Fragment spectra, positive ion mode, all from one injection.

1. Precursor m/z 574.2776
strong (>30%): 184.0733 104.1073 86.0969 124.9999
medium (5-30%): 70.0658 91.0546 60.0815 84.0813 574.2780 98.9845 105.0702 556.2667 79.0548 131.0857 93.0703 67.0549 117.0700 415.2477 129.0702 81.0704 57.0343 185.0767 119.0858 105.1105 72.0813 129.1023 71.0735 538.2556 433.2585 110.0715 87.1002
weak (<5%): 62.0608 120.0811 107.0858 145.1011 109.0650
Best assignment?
Ranked ion formulas (unconfirmed): C27H45NO10P+ (score 0.76, explains 100%); C32H41NNaO7+ (score 0.20, explains 100%). Under C27H45NO10P+: fragments: 556.2667 C27H43NO9P+, 538.2556 C27H41NO8P+, 184.0733 C5H15NO4P+, 145.1011 C11H13+, 131.0857 C10H11+, 129.0702 C10H9+, 124.9999 C2H6O4P+, 120.0811 C8H10N+, 119.0858 C9H11+, 117.0700 C9H9+, 109.0650 C7H9O+, 107.0858 C8H11+, 105.0702 C8H9+, 104.1073 C5H14NO+, 98.9845 H4O4P+, 93.0703 C7H9+, 91.0546 C7H7+, 86.0969 C5H12N+, 84.0813 C5H10N+, 81.0704 C6H9+, 79.0548 C6H7+, 72.0813 C4H10N+, 70.0658 C4H8N+, 67.0549 C5H7+, 62.0608 C2H8NO+, 60.0815 C3H10N+, 57.0343 C3H5O+. It comes off at 144 s.

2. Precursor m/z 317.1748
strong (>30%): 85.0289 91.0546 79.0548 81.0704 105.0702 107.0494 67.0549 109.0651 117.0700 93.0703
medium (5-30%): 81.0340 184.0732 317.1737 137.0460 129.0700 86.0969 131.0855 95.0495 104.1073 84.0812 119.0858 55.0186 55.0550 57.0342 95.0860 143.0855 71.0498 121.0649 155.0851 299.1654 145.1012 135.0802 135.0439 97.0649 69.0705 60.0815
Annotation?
Mass differences fit H2O to 299.1654. Fragments with one fitting formula: 145.1012 C11H13+, 143.0855 C11H11+, 131.0855 C10H11+, 129.0700 C10H9+, 119.0858 C9H11+, 117.0700 C9H9+, 109.0651 C7H9O+, 107.0494 C7H7O+, 105.0702 C8H9+, 104.1073 C5H14NO+, 95.0860 C7H11+, 95.0495 C6H7O+, 93.0703 C7H9+, 91.0546 C7H7+, 86.0969 C5H12N+, 85.0289 C4H5O2+, 84.0812 C5H10N+, 81.0704 C6H9+, 81.0340 C5H5O+, 79.0548 C6H7+, 71.0498 C4H7O+, 69.0705 C5H9+, 67.0549 C5H7+, 60.0815 C3H10N+, 57.0342 C3H5O+, 55.0550 C4H7+, 55.0186 C3H3O+. It comes off at 142 s.

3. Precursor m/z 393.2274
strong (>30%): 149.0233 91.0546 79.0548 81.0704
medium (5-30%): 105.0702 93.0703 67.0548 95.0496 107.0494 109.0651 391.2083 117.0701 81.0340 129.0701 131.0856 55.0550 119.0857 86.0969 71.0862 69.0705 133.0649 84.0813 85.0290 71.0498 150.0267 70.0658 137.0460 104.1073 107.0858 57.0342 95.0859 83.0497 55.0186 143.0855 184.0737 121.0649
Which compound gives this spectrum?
Fragments with one fitting formula: 143.0855 C11H11+, 131.0856 C10H11+, 129.0701 C10H9+, 119.0857 C9H11+, 117.0701 C9H9+, 109.0651 C7H9O+, 107.0858 C8H11+, 107.0494 C7H7O+, 105.0702 C8H9+, 104.1073 C5H14NO+, 95.0859 C7H11+, 95.0496 C6H7O+, 93.0703 C7H9+, 91.0546 C7H7+, 86.0969 C5H12N+, 85.0290 C4H5O2+, 84.0813 C5H10N+, 83.0497 C5H7O+, 81.0704 C6H9+, 81.0340 C5H5O+, 79.0548 C6H7+, 71.0862 C5H11+, 71.0498 C4H7O+, 70.0658 C4H8N+, 69.0705 C5H9+, 67.0548 C5H7+, 57.0342 C3H5O+, 55.0550 C4H7+, 55.0186 C3H3O+. It comes off at 144 s.

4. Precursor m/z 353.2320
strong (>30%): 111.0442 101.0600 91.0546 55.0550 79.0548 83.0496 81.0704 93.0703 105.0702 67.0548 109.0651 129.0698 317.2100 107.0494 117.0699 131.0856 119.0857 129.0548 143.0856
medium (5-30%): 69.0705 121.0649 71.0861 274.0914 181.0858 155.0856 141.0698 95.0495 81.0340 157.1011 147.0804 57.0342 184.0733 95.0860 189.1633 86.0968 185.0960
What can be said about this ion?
Fragments with one fitting formula: 143.0856 C11H11+, 141.0698 C11H9+, 131.0856 C10H11+, 129.0698 C10H9+, 119.0857 C9H11+, 117.0699 C9H9+, 109.0651 C7H9O+, 107.0494 C7H7O+, 105.0702 C8H9+, 101.0600 C5H9O2+, 95.0860 C7H11+, 95.0495 C6H7O+, 93.0703 C7H9+, 91.0546 C7H7+, 86.0968 C5H12N+, 83.0496 C5H7O+, 81.0704 C6H9+, 81.0340 C5H5O+, 79.0548 C6H7+, 71.0861 C5H11+, 69.0705 C5H9+, 67.0548 C5H7+, 57.0342 C3H5O+, 55.0550 C4H7+. It comes off at 147 s.

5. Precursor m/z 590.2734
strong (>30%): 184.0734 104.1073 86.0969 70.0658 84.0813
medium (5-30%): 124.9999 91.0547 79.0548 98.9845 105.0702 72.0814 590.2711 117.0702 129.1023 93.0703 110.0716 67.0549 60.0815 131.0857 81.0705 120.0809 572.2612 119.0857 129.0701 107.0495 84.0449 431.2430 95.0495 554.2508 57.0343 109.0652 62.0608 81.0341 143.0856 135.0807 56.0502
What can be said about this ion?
Fragments with one fitting formula: 143.0856 C11H11+, 135.0807 C9H11O+, 131.0857 C10H11+, 129.0701 C10H9+, 120.0809 C8H10N+, 119.0857 C9H11+, 117.0702 C9H9+, 110.0716 C5H8N3+, 109.0652 C7H9O+, 107.0495 C7H7O+, 105.0702 C8H9+, 104.1073 C5H14NO+, 95.0495 C6H7O+, 93.0703 C7H9+, 91.0547 C7H7+, 86.0969 C5H12N+, 84.0813 C5H10N+, 84.0449 C4H6NO+, 81.0705 C6H9+, 81.0341 C5H5O+, 79.0548 C6H7+, 72.0814 C4H10N+, 70.0658 C4H8N+, 67.0549 C5H7+, 62.0608 C2H8NO+, 60.0815 C3H10N+, 57.0343 C3H5O+, 56.0502 C3H6N+. It comes off at 141 s.

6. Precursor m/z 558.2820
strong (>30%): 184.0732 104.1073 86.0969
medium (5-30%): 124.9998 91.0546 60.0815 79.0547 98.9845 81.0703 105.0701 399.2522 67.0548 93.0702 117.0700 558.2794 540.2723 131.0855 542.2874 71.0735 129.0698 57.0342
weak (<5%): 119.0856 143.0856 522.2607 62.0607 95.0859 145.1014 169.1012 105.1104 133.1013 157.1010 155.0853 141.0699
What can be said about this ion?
Ranked ion formulas (unconfirmed): C27H45NO9P+ (score 0.77, explains 100%). The first would be C27H44NO9P as [M+H]+. Under C27H45NO9P+: fragments: 540.2723 C27H43NO8P+, 522.2607 C27H41NO7P+, 184.0732 C5H15NO4P+, 143.0856 C11H11+, 131.0855 C10H11+, 129.0698 C10H9+, 124.9998 C2H6O4P+, 119.0856 C9H11+, 117.0700 C9H9+, 105.0701 C8H9+, 104.1073 C5H14NO+, 98.9845 H4O4P+, 93.0702 C7H9+, 91.0546 C7H7+, 86.0969 C5H12N+, 81.0703 C6H9+, 79.0547 C6H7+, 67.0548 C5H7+, 60.0815 C3H10N+, 57.0342 C3H5O+. It comes off at 153 s.

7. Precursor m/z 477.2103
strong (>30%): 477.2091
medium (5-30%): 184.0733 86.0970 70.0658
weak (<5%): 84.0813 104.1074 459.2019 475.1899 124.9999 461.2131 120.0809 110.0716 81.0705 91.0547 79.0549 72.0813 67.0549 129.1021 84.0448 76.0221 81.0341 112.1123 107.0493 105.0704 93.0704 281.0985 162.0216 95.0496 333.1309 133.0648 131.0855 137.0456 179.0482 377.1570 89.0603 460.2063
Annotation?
Ranked ion formulas (unconfirmed): C24H30N4NaO5+ (score 0.11, explains 87%). Mass differences fit H2O to 459.2019. Fragments with one fitting formula: 131.0855 C10H11+, 120.0809 C8H10N+, 112.1123 C7H14N+, 110.0716 C5H8N3+, 105.0704 C8H9+, 104.1074 C5H14NO+, 95.0496 C6H7O+, 93.0704 C7H9+, 91.0547 C7H7+, 89.0603 C4H9O2+, 86.0970 C5H12N+, 84.0813 C5H10N+, 84.0448 C4H6NO+, 81.0705 C6H9+, 81.0341 C5H5O+, 79.0549 C6H7+, 72.0813 C4H10N+, 70.0658 C4H8N+, 67.0549 C5H7+. It comes off at 141 s.

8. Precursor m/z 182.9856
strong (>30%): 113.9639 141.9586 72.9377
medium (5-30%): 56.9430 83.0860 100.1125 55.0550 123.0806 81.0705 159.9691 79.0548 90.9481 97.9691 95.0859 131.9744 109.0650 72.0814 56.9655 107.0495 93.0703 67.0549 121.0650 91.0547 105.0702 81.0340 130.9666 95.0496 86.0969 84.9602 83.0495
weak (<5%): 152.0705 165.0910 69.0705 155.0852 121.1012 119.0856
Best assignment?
Likely iron adduct ion: FeC5H7N2O2+. It comes off at 140 s.

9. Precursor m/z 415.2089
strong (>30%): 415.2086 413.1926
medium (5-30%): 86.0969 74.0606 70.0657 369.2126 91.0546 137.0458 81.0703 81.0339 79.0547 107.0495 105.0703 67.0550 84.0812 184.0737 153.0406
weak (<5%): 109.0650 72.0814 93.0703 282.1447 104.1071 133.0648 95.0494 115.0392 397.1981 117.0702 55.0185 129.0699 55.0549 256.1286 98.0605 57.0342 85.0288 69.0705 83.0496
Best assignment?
Ranked ion formulas (unconfirmed): C19H31N2O8+ (score 0.10, explains 86%). Fragments with one fitting formula: 129.0699 C10H9+, 117.0702 C9H9+, 115.0392 C5H7O3+, 109.0650 C7H9O+, 107.0495 C7H7O+, 105.0703 C8H9+, 104.1071 C5H14NO+, 98.0605 C5H8NO+, 95.0494 C6H7O+, 93.0703 C7H9+, 91.0546 C7H7+, 86.0969 C5H12N+, 85.0288 C4H5O2+, 84.0812 C5H10N+, 83.0496 C5H7O+, 81.0703 C6H9+, 81.0339 C5H5O+, 79.0547 C6H7+, 74.0606 C3H8NO+, 72.0814 C4H10N+, 70.0657 C4H8N+, 69.0705 C5H9+, 67.0550 C5H7+, 57.0342 C3H5O+, 55.0549 C4H7+, 55.0185 C3H3O+. It comes off at 147 s.

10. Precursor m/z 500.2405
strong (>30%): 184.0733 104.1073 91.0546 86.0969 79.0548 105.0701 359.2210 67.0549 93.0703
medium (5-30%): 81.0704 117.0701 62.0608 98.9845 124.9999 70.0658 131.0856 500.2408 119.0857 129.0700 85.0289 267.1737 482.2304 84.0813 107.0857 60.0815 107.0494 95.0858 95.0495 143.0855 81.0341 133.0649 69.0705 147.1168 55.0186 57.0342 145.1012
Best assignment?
Ranked ion formulas (unconfirmed): C24H39NO8P+ (score 0.84, explains 100%). The first would be C24H38NO8P as [M+H]+. Under C24H39NO8P+: fragments: 482.2304 C24H37NO7P+, 184.0733 C5H15NO4P+, 147.1168 C11H15+, 145.1012 C11H13+, 143.0855 C11H11+, 133.0649 C9H9O+, 131.0856 C10H11+, 129.0700 C10H9+, 124.9999 C2H6O4P+, 119.0857 C9H11+, 117.0701 C9H9+, 107.0857 C8H11+, 107.0494 C7H7O+, 105.0701 C8H9+, 104.1073 C5H14NO+, 98.9845 H4O4P+, 95.0858 C7H11+, 95.0495 C6H7O+, 93.0703 C7H9+, 91.0546 C7H7+, 86.0969 C5H12N+, 85.0289 C4H5O2+, 84.0813 C5H10N+, 81.0704 C6H9+, 81.0341 C5H5O+, 79.0548 C6H7+, 70.0658 C4H8N+, 69.0705 C5H9+, 67.0549 C5H7+, 62.0608 C2H8NO+, 60.0815 C3H10N+, 57.0342 C3H5O+, 55.0186 C3H3O+. Mass differences fit H2O to 482.2304. It comes off at 150 s.

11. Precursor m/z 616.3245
strong (>30%): 184.0733 [C5H15NO4P+] 104.1073 [C5H14NO+] 86.0969 [C5H12N+]
medium (5-30%): 124.9999 [C2H6O4P+] 60.0815 [C3H10N+] 598.3137 [C30H49NO9P+] 616.3238 [C30H51NO10P+ (precursor)] 185.0770 71.0735 70.0658 [C4H8N+]
weak (<5%): 98.9845 84.0813 105.1106
Best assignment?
Tentatively the lipid LPC 22:6;O3 (C30H50NO10P, [M+H]+). It comes off at 145 s.

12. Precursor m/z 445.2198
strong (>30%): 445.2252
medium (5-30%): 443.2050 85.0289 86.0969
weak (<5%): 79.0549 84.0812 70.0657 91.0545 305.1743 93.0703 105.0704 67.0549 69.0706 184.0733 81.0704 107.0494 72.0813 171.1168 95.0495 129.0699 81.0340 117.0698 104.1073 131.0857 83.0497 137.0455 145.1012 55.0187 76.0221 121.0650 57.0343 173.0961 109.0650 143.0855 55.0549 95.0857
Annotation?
Fragments with one fitting formula: 171.1168 C13H15+, 145.1012 C11H13+, 143.0855 C11H11+, 131.0857 C10H11+, 129.0699 C10H9+, 117.0698 C9H9+, 107.0494 C7H7O+, 105.0704 C8H9+, 104.1073 C5H14NO+, 95.0857 C7H11+, 95.0495 C6H7O+, 93.0703 C7H9+, 91.0545 C7H7+, 86.0969 C5H12N+, 85.0289 C4H5O2+, 84.0812 C5H10N+, 83.0497 C5H7O+, 81.0704 C6H9+, 81.0340 C5H5O+, 79.0549 C6H7+, 72.0813 C4H10N+, 70.0657 C4H8N+, 69.0706 C5H9+, 67.0549 C5H7+, 57.0343 C3H5O+, 55.0549 C4H7+, 55.0187 C3H3O+. It comes off at 145 s.

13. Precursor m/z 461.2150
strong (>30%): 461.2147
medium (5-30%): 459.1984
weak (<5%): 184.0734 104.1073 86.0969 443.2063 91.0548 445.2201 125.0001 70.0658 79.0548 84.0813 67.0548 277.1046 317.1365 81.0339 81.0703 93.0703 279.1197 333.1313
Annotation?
Mass differences fit H2O to 443.2063. Fragments with one fitting formula: 104.1073 C5H14NO+, 91.0548 C7H7+, 86.0969 C5H12N+, 84.0813 C5H10N+, 79.0548 C6H7+, 70.0658 C4H8N+, 67.0548 C5H7+. It comes off at 145 s.

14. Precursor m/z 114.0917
strong (>30%): 114.0916 [C6H12NO+ (precursor)]
medium (5-30%): 72.9377 69.0341 [C4H5O+] 69.0705 [C5H9+] 79.0548 [C6H7+] 70.0658 [C4H8N+] 96.0812 [C6H10N+]
weak (<5%): 90.9481 70.0293 [C3H4NO+] 68.0501 [C4H6N+] 112.1124 86.0717 97.0651 [C6H9O+] 89.0024 67.0548 [C5H7+] 55.0186 [C3H3O+] 71.0498 [C4H7O+] 96.0083 84.0813 [C5H10N+] 112.0509 55.0550 [C4H7+] 87.0446 72.0813 [C4H10N+] 86.0605 [C4H8NO+] 70.0374 90.0011 72.0450 [C3H6NO+] 74.9382 73.0654 [C4H9O+] 73.0474 97.0286 57.0341 [C3H5O+] 86.0969 [C5H12N+]
Identity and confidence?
Ion C6H12NO+, likely [M+H]+ of C6H11NO; structure open. It comes off at 144 s.
Possible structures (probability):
Caprolactam, OC1=NCCCCC1 as [M+H]+: 0.39
Aminocaproic acid, NCCCCCC(=O)O as [M+H-H2O]+: 0.15
something else: 0.46

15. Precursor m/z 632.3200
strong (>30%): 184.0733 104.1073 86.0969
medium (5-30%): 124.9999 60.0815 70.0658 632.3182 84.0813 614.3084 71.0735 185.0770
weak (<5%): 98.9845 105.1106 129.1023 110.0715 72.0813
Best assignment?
Fragments with one fitting formula: 104.1073 C5H14NO+, 86.0969 C5H12N+, 84.0813 C5H10N+, 70.0658 C4H8N+, 60.0815 C3H10N+. It comes off at 141 s.

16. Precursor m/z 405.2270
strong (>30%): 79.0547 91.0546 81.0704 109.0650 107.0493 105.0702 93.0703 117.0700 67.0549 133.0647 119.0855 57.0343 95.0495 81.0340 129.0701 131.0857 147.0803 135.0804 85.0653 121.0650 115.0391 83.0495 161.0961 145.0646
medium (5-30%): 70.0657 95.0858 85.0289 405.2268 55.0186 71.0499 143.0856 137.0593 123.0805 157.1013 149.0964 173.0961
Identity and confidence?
Fragments with one fitting formula: 157.1013 C12H13+, 143.0856 C11H11+, 131.0857 C10H11+, 129.0701 C10H9+, 119.0855 C9H11+, 117.0700 C9H9+, 115.0391 C5H7O3+, 105.0702 C8H9+, 95.0858 C7H11+, 95.0495 C6H7O+, 93.0703 C7H9+, 91.0546 C7H7+, 85.0653 C5H9O+, 85.0289 C4H5O2+, 83.0495 C5H7O+, 81.0704 C6H9+, 81.0340 C5H5O+, 79.0547 C6H7+, 71.0499 C4H7O+, 70.0657 C4H8N+, 67.0549 C5H7+, 57.0343 C3H5O+, 55.0186 C3H3O+. It comes off at 150 s.

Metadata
Organism: Mus musculus
Acquired on: Q Exactive
Method: C8 column, positive mode, Q Exactive
Material: heart slices
Dataset: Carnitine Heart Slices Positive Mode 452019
